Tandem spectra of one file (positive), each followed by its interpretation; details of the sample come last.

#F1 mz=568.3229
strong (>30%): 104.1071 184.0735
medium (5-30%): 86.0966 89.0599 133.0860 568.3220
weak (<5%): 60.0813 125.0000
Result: A weak lead: PC 18:1;O2, C26H50NO10P, [M+H]+. RT 200 s.
Peak formulas, by exact mass: 568.3220: C26H51NO10P+ precursor | 184.0735: C5H15NO4P+ | 133.0860: C6H13O3+ | 125.0000: C2H6O4P+ | 104.1071: C5H14NO+ | 89.0599: C4H9O2+ | 86.0966: C5H12N+ | 60.0813: C3H10N+

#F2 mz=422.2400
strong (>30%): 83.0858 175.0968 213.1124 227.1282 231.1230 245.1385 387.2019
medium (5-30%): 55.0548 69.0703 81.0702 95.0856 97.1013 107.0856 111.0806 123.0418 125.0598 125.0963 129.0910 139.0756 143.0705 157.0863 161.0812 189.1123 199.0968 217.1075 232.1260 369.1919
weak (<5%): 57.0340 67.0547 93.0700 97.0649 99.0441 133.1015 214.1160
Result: Best ion formula, uncertain: C19H36NO9+. RT 208 s.
Peak formulas, by exact mass: 387.2019: C19H31O8+ loss of H2O + NH3 | 369.1919: C19H29O7+ loss of 2 H2O + NH3 | 245.1385: C12H21O5+ loss of C7H15NO4 | 231.1230: C11H19O5+ loss of C8H17NO4 | 227.1282: C12H19O4+ loss of C7H17NO5 | 217.1075: C10H17O5+ | 213.1124: C11H17O4+ | 199.0968: C10H15O4+ | 189.1123: C9H17O4+ | 175.0968: C8H15O4+ | 161.0812: C7H13O4+ | 157.0863: C8H13O3+ | 143.0705: C7H11O3+ | 139.0756: C8H11O2+ | 133.1015: C10H13+ | 129.0910: C7H13O2+ | 125.0598: C7H9O2+ | 111.0806: C7H11O+ | 107.0856: C8H11+ | 99.0441: C5H7O2+ | 97.1013: C7H13+ | 97.0649: C6H9O+ | 95.0856: C7H11+ | 93.0700: C7H9+ | 83.0858: C6H11+ | 81.0702: C6H9+ | 69.0703: C5H9+ | 67.0547: C5H7+ | 57.0340: C3H5O+ | 55.0548: C4H7+

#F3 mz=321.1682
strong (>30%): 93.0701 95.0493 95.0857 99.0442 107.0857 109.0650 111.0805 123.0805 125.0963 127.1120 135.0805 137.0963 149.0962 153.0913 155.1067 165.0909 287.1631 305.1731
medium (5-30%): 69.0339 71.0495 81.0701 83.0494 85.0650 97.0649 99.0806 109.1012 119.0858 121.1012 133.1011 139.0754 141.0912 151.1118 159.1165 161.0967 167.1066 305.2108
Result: Best ion formula, uncertain: C18H25O5+. This scan alone may not settle the call. RT 204 s.
Peak formulas, by exact mass: 167.1066: C10H15O2+ loss of C8H10O3 | 165.0909: C10H13O2+ loss of C8H12O3 | 161.0967: C11H13O+ loss of C7H12O4 | 159.1165: C12H15+ loss of C6H10O5 | 155.1067: C9H15O2+ loss of C9H10O3 | 153.0913: C9H13O2+ loss of C9H12O3 | 151.1118: C10H15O+ loss of C8H10O4 | 149.0962: C10H13O+ loss of C8H12O4 | 141.0912: C8H13O2+ loss of C10H12O3 | 139.0754: C8H11O2+ loss of C10H14O3 | 137.0963: C9H13O+ loss of C9H12O4 | 133.1011: C10H13+ loss of C8H12O5 | 127.1120: C8H15O+ loss of C10H10O4 | 119.0858: C9H11+ | 111.0805: C7H11O+ | 109.1012: C8H13+ | 109.0650: C7H9O+ | 107.0857: C8H11+ | 99.0806: C6H11O+ | 99.0442: C5H7O2+ | 97.0649: C6H9O+ | 95.0857: C7H11+ | 95.0493: C6H7O+ | 93.0701: C7H9+ | 85.0650: C5H9O+ | 83.0494: C5H7O+ | 81.0701: C6H9+ | 71.0495: C4H7O+ | 69.0339: C4H5O+

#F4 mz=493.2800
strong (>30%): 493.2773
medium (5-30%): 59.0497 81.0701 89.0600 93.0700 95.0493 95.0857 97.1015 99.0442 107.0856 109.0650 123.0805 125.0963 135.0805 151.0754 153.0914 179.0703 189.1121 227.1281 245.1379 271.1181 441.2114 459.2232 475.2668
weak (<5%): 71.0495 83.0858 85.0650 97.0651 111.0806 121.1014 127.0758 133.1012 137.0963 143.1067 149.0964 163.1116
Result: Best ion formula, uncertain: C27H41O8+. RT 205 s.
Peak formulas, by exact mass: 493.2773: C27H41O8+ precursor | 271.1181: C13H19O6+ | 245.1379: C12H21O5+ | 227.1281: C12H19O4+ | 189.1121: C9H17O4+ | 179.0703: C10H11O3+ | 163.1116: C11H15O+ | 153.0914: C9H13O2+ | 151.0754: C9H11O2+ | 149.0964: C10H13O+ | 143.1067: C8H15O2+ | 137.0963: C9H13O+ | 133.1012: C10H13+ | 127.0758: C7H11O2+ | 111.0806: C7H11O+ | 109.0650: C7H9O+ | 107.0856: C8H11+ | 99.0442: C5H7O2+ | 97.1015: C7H13+ | 97.0651: C6H9O+ | 95.0857: C7H11+ | 95.0493: C6H7O+ | 93.0700: C7H9+ | 85.0650: C5H9O+ | 83.0858: C6H11+ | 81.0701: C6H9+ | 71.0495: C4H7O+ | 59.0497: C3H7O+

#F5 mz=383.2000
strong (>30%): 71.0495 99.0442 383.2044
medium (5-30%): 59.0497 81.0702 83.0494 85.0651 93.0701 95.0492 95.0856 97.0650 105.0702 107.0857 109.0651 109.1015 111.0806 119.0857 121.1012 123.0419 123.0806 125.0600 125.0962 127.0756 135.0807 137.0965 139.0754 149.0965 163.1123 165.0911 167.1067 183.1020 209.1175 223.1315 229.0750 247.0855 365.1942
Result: Fragments with one fitting formula: 163.1123 C11H15O+, 149.0965 C10H13O+, 137.0965 C9H13O+, 127.0756 C7H11O2+, 125.0600 C7H9O2+, 119.0857 C9H11+, 111.0806 C7H11O+, 109.1015 C8H13+, 109.0651 C7H9O+, 107.0857 C8H11+, 105.0702 C8H9+, 99.0442 C5H7O2+, 97.0650 C6H9O+, 95.0856 C7H11+, 93.0701 C7H9+, 85.0651 C5H9O+, 83.0494 C5H7O+, 81.0702 C6H9+, 71.0495 C4H7O+, 59.0497 C3H7O+. Candidate ion formulas, none certain: C19H31N2O4S+ (score 0.20, explains 85%). RT 205 s.

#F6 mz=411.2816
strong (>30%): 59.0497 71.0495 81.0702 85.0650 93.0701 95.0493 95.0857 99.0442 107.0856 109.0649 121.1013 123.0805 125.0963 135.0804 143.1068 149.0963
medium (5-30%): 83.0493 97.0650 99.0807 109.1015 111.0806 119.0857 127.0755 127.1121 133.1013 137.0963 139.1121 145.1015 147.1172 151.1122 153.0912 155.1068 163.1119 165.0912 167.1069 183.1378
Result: Fragments with one fitting formula: 155.1068 C9H15O2+, 151.1122 C10H15O+, 149.0963 C10H13O+, 147.1172 C11H15+, 145.1015 C11H13+, 143.1068 C8H15O2+, 139.1121 C9H15O+, 137.0963 C9H13O+, 133.1013 C10H13+, 127.1121 C8H15O+, 127.0755 C7H11O2+, 119.0857 C9H11+, 111.0806 C7H11O+, 109.1015 C8H13+, 109.0649 C7H9O+, 107.0856 C8H11+, 99.0807 C6H11O+, 99.0442 C5H7O2+, 97.0650 C6H9O+, 95.0857 C7H11+, 95.0493 C6H7O+, 93.0701 C7H9+, 85.0650 C5H9O+, 83.0493 C5H7O+, 81.0702 C6H9+, 71.0495 C4H7O+, 59.0497 C3H7O+. RT 203 s.

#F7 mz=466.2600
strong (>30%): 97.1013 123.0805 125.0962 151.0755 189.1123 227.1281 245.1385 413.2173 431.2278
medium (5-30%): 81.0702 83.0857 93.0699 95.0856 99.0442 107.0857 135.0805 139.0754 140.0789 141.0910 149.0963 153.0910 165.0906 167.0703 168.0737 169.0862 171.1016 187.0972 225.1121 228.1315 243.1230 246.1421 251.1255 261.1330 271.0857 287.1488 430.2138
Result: Fragments with one fitting formula: 149.0963 C10H13O+, 107.0857 C8H11+, 99.0442 C5H7O2+, 97.1013 C7H13+, 95.0856 C7H11+, 93.0699 C7H9+, 83.0857 C6H11+, 81.0702 C6H9+. RT 206 s.

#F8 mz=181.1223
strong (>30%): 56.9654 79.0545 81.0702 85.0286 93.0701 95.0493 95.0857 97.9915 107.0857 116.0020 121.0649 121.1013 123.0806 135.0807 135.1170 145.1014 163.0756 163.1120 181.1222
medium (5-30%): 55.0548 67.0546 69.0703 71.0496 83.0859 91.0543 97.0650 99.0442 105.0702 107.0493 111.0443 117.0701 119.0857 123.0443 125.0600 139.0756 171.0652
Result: Ion formula C11H17O2+; adduct and structure open. RT 202 s.
Peak formulas, by exact mass: 181.1222: C11H17O2+ precursor | 163.1120: C11H15O+ loss of H2O | 145.1014: C11H13+ loss of 2 H2O | 139.0756: C8H11O2+ loss of C3H6 | 135.1170: C10H15+ loss of CH2O2 | 125.0600: C7H9O2+ loss of C4H8 | 123.0443: C7H7O2+ loss of C4H10 | 121.0649: C8H9O+ loss of C3H8O | 119.0857: C9H11+ loss of C2H6O2 | 117.0701: C9H9+ loss of C2H8O2 | 111.0443: C6H7O2+ loss of C5H10 | 107.0857: C8H11+ loss of C3H6O2 | 107.0493: C7H7O+ loss of C4H10O | 105.0702: C8H9+ loss of C3H8O2 | 99.0442: C5H7O2+ loss of C6H10 | 97.0650: C6H9O+ loss of C5H8O | 95.0857: C7H11+ loss of C4H6O2 | 95.0493: C6H7O+ loss of C5H10O | 93.0701: C7H9+ loss of C4H8O2 | 91.0543: C7H7+ loss of C4H10O2 | 85.0286: C4H5O2+ loss of C7H12 | 83.0859: C6H11+ loss of C5H6O2 | 81.0702: C6H9+ loss of C5H8O2 | 79.0545: C6H7+ loss of C5H10O2 | 71.0496: C4H7O+ loss of C7H10O | 69.0703: C5H9+ loss of C6H8O2 | 67.0546: C5H7+ loss of C6H10O2 | 55.0548: C4H7+ loss of C7H10O2

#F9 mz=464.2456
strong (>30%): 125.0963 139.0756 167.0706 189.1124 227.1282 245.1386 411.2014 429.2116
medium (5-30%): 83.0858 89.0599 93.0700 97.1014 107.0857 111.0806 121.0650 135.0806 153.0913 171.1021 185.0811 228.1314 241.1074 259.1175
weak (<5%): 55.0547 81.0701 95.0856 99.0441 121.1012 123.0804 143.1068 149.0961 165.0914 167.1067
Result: Best ion formula, uncertain: C21H38NO10+. RT 207 s.
Peak formulas, by exact mass: 429.2116: C21H33O9+ loss of H2O + NH3 | 411.2014: C21H31O8+ loss of 2 H2O + NH3 | 259.1175: C12H19O6+ | 245.1386: C12H21O5+ | 241.1074: C12H17O5+ | 227.1282: C12H19O4+ | 189.1124: C9H17O4+ | 185.0811: C9H13O4+ | 171.1021: C9H15O3+ | 167.1067: C10H15O2+ | 167.0706: C9H11O3+ | 165.0914: C10H13O2+ | 153.0913: C9H13O2+ | 149.0961: C10H13O+ | 143.1068: C8H15O2+ | 139.0756: C8H11O2+ | 121.0650: C8H9O+ | 111.0806: C7H11O+ | 107.0857: C8H11+ | 99.0441: C5H7O2+ | 97.1014: C7H13+ | 95.0856: C7H11+ | 93.0700: C7H9+ | 89.0599: C4H9O2+ | 83.0858: C6H11+ | 81.0701: C6H9+ | 55.0547: C4H7+

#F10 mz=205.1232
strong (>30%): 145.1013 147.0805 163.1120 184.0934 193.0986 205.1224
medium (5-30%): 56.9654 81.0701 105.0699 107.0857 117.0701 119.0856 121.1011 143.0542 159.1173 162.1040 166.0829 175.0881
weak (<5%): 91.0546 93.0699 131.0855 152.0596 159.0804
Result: Best ion formula, uncertain: C13H17O2+. RT 200 s.
Candidates for C13H16O2 [M+H]+, with the chance of each: CC(=O)C=C=C1C(C)=CC(=O)CC1(C)C: 0.11 | other: 0.89
Peak formulas, by exact mass: 205.1224: C13H17O2+ precursor | 163.1120: C11H15O+ loss of C2H2O | 162.1040: C11H14O+• | 159.1173: C12H15+ loss of CH2O2 | 159.0804: C11H11O+ loss of C2H6O | 147.0805: C10H11O+ loss of C3H6O | 145.1013: C11H13+ loss of C2H4O2 | 131.0855: C10H11+ loss of C3H6O2 | 119.0856: C9H11+ loss of C4H6O2 | 117.0701: C9H9+ loss of C4H8O2 | 107.0857: C8H11+ loss of C5H6O2 | 105.0699: C8H9+ loss of C5H8O2 | 93.0699: C7H9+ loss of C6H8O2 | 91.0546: C7H7+ loss of C6H10O2 | 81.0701: C6H9+ loss of C7H8O2

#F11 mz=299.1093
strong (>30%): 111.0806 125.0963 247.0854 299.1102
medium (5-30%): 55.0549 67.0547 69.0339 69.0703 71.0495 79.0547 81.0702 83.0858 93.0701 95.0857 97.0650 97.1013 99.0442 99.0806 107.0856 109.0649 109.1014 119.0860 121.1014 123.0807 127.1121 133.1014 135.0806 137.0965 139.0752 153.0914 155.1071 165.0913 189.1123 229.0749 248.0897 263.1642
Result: Likely Triethyl citrate, CCOC(=O)CC(O)(CC(=O)OCC)C(=O)OCC (C12H20O7, [M+Na]+). RT 208 s.
Candidates for C12H20O7 [M+Na]+, with the chance of each: Triethyl citrate, CCOC(=O)CC(O)(CC(=O)OCC)C(=O)OCC: 0.77 | other: 0.23
Peak formulas, by exact mass: 299.1102: C12H20NaO7+ precursor | 189.1123: C9H17O4+ loss of C3H3NaO3 | 165.0913: C10H13O2+ loss of C2H7NaO5 | 155.1071: C9H15O2+ loss of C3H5NaO5 | 153.0914: C9H13O2+ loss of C3H7NaO5 | 139.0752: C8H11O2+ loss of C4H9NaO5 | 137.0965: C9H13O+ loss of C3H7NaO6 | 133.1014: C10H13+ loss of C2H7NaO7 | 127.1121: C8H15O+ loss of C4H5NaO6 | 119.0860: C9H11+ loss of C3H9NaO7 | 111.0806: C7H11O+ loss of C5H9NaO6 | 109.1014: C8H13+ loss of C4H7NaO7 | 109.0649: C7H9O+ loss of C5H11NaO6 | 107.0856: C8H11+ loss of C4H9NaO7 | 99.0806: C6H11O+ | 99.0442: C5H7O2+ | 97.1013: C7H13+ | 97.0650: C6H9O+ | 95.0857: C7H11+ | 93.0701: C7H9+ | 83.0858: C6H11+ | 81.0702: C6H9+ | 79.0547: C6H7+ | 71.0495: C4H7O+ | 69.0703: C5H9+ | 69.0339: C4H5O+ | 67.0547: C5H7+ | 55.0549: C4H7+

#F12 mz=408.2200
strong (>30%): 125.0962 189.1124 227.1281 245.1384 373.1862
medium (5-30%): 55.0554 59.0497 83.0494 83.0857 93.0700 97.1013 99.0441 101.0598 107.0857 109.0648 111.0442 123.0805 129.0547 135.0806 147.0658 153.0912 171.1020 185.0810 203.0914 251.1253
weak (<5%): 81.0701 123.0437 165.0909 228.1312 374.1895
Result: Best ion formula, uncertain: C18H34NO9+. RT 201 s.
Peak formulas, by exact mass: 373.1862: C18H29O8+ loss of H2O + NH3 | 245.1384: C12H21O5+ loss of C6H13NO4 | 227.1281: C12H19O4+ loss of C6H15NO5 | 203.0914: C9H15O5+ | 189.1124: C9H17O4+ | 185.0810: C9H13O4+ | 171.1020: C9H15O3+ | 165.0909: C10H13O2+ | 153.0912: C9H13O2+ | 147.0658: C6H11O4+ | 129.0547: C6H9O3+ | 123.0437: C7H7O2+ | 111.0442: C6H7O2+ | 109.0648: C7H9O+ | 107.0857: C8H11+ | 101.0598: C5H9O2+ | 99.0441: C5H7O2+ | 97.1013: C7H13+ | 93.0700: C7H9+ | 83.0857: C6H11+ | 83.0494: C5H7O+ | 81.0701: C6H9+ | 59.0497: C3H7O+

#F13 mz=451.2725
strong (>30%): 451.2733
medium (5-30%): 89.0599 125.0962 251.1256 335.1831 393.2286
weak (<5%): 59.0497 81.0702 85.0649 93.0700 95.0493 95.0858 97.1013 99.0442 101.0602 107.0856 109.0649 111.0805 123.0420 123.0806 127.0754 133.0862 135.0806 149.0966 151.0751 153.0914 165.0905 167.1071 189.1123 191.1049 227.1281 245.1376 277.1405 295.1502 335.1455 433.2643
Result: Fragments with one fitting formula: 149.0966 C10H13O+, 133.0862 C6H13O3+, 107.0856 C8H11+, 101.0602 C5H9O2+, 99.0442 C5H7O2+, 97.1013 C7H13+, 95.0858 C7H11+, 95.0493 C6H7O+, 93.0700 C7H9+, 89.0599 C4H9O2+, 85.0649 C5H9O+, 81.0702 C6H9+, 59.0497 C3H7O+. Commonly read as 133.0862 (polyethylene glycol unit), 89.0599 (polyethylene glycol unit), though other structures fit. RT 202 s.

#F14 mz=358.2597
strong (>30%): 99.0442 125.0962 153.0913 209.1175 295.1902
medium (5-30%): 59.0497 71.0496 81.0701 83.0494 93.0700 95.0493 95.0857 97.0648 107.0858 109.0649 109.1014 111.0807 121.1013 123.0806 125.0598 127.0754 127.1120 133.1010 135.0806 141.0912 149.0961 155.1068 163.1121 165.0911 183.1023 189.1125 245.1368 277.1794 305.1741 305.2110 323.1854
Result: Likely formula C19H32O5 ([M+NH4]+, ion C19H36NO5+). This scan alone may not settle the call. RT 203 s.
Peak formulas, by exact mass: 305.2110: C19H29O3+ loss of 2 H2O + NH3 | 295.1902: C17H27O4+ loss of C2H9NO | 277.1794: C17H25O3+ loss of C2H11NO2 | 189.1125: C9H17O4+ loss of C10H19NO | 183.1023: C10H15O3+ loss of C9H21NO2 | 165.0911: C10H13O2+ loss of C9H23NO3 | 163.1121: C11H15O+ loss of C8H21NO4 | 155.1068: C9H15O2+ | 153.0913: C9H13O2+ | 149.0961: C10H13O+ | 141.0912: C8H13O2+ | 133.1010: C10H13+ | 127.1120: C8H15O+ | 127.0754: C7H11O2+ | 125.0598: C7H9O2+ | 111.0807: C7H11O+ | 109.1014: C8H13+ | 109.0649: C7H9O+ | 107.0858: C8H11+ | 99.0442: C5H7O2+ | 97.0648: C6H9O+ | 95.0857: C7H11+ | 95.0493: C6H7O+ | 93.0700: C7H9+ | 83.0494: C5H7O+ | 81.0701: C6H9+ | 71.0496: C4H7O+ | 59.0497: C3H7O+

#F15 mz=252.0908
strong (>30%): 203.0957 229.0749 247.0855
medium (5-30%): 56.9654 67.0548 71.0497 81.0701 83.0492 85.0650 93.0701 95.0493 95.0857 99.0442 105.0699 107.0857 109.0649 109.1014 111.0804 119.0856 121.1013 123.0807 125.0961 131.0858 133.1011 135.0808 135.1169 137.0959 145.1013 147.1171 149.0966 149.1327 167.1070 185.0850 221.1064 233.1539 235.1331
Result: Fragments with one fitting formula: 149.0966 C10H13O+, 147.1171 C11H15+, 145.1013 C11H13+, 135.1169 C10H15+, 133.1011 C10H13+, 131.0858 C10H11+, 119.0856 C9H11+, 109.1014 C8H13+, 109.0649 C7H9O+, 107.0857 C8H11+, 105.0699 C8H9+, 99.0442 C5H7O2+, 95.0857 C7H11+, 95.0493 C6H7O+, 93.0701 C7H9+, 85.0650 C5H9O+, 83.0492 C5H7O+, 81.0701 C6H9+, 71.0497 C4H7O+, 67.0548 C5H7+. RT 206 s.

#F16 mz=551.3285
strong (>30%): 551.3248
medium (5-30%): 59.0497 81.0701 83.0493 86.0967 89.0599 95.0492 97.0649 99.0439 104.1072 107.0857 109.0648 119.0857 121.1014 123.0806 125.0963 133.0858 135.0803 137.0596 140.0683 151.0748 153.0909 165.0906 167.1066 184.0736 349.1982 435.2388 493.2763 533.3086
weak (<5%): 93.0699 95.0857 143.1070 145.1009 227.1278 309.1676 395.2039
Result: Fragments with one fitting formula: 145.1009 C11H13+, 143.1070 C8H15O2+, 119.0857 C9H11+, 107.0857 C8H11+, 104.1072 C5H14NO+, 97.0649 C6H9O+, 95.0857 C7H11+, 93.0699 C7H9+, 89.0599 C4H9O2+, 86.0967 C5H12N+, 83.0493 C5H7O+, 81.0701 C6H9+, 59.0497 C3H7O+. Commonly read as 104.1072 (choline), 89.0599 (polyethylene glycol unit), though other structures fit. RT 207 s.

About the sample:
Organism: Homo sapiens
Mass spectrometer: Q Exactive
Preparation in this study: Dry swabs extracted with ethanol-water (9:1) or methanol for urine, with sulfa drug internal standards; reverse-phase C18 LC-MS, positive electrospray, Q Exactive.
Method: C18 positive ESI, Q Exactive
Clinical group: healthy
Extract: ethanol-water (9:1)
Material: oral cavity
Study: Amerindians UrbanizationGradient
